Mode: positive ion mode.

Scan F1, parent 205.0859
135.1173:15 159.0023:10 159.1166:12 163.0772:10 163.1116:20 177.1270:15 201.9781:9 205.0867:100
Ion formula probably C12H13O3+. This scan alone may not settle the call. Retention 1549 s.

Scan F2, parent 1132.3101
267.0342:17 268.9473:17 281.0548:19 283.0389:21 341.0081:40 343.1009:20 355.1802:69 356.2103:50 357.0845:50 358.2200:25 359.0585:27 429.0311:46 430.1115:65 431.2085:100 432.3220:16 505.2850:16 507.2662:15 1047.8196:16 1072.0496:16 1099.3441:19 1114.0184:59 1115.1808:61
Likely siloxane background ion. This scan alone may not settle the call. (p = 0.93). Retention 1547 s.

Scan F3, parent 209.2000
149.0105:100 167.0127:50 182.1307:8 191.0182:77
Ion formula probably C13H25N2+. This scan alone may not settle the call. Much of the strong signal is not assigned to this ion. Retention 1540 s.

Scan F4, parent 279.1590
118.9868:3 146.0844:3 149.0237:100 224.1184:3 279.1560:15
Ion C16H23O4+, likely [M+H]+ of C16H22O4; structure open. (p = 0.77). Retention 1551 s.
Structure candidates for C16H22O4 [M+H]+, most likely first: Octyl hydrogen phthalate, CCCCCCCCOC(=O)c1ccccc1C(=O)O (0.26) | Dibutyl phthalate, CCCCOC(=O)c1ccccc1C(=O)OCCCC (0.07) | Diisobutyl phthalate, CC(C)COC(=O)c1ccccc1C(=O)OCC(C)C (0.06) | other (0.61)
Peaks: m/z 149.0237 C8H5O3+

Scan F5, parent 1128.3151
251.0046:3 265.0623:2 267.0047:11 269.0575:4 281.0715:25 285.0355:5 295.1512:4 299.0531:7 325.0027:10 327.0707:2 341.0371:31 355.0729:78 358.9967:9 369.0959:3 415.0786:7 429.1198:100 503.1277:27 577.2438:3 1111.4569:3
Likely siloxane background ion. This scan alone may not settle the call. (p = 0.93). Retention 1535 s.

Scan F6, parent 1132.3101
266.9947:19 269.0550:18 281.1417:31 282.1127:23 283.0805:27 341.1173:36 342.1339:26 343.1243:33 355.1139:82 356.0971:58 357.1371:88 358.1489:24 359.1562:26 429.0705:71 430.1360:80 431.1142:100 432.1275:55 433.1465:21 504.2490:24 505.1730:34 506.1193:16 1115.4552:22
Likely siloxane background ion. This scan alone may not settle the call. (p = 0.93). Retention 1535 s.

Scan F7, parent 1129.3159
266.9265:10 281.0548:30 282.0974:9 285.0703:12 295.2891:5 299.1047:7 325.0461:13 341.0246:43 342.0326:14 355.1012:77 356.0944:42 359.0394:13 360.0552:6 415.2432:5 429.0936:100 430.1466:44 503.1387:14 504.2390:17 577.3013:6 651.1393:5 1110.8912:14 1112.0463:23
Likely siloxane background ion. This scan alone may not settle the call. (p = 0.93). Retention 1546 s.

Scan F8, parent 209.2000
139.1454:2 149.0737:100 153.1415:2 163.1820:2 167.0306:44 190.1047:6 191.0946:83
Ion formula probably C13H25N2+. This scan alone may not settle the call. Much of the strong signal is not assigned to this ion. Retention 1550 s.

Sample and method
Organism: Homo sapiens
MS platform: LTQ Orbitrap Velos
Study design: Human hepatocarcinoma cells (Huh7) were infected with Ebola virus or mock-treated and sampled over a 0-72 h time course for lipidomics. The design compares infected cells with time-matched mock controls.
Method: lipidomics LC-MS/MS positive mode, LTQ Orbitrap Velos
Treatment: Ebola virus infection
Time: 48 h
Extract: chloroform/methanol lipid phase (MPLEx)
Material: hepatocarcinoma cell line cells
Title: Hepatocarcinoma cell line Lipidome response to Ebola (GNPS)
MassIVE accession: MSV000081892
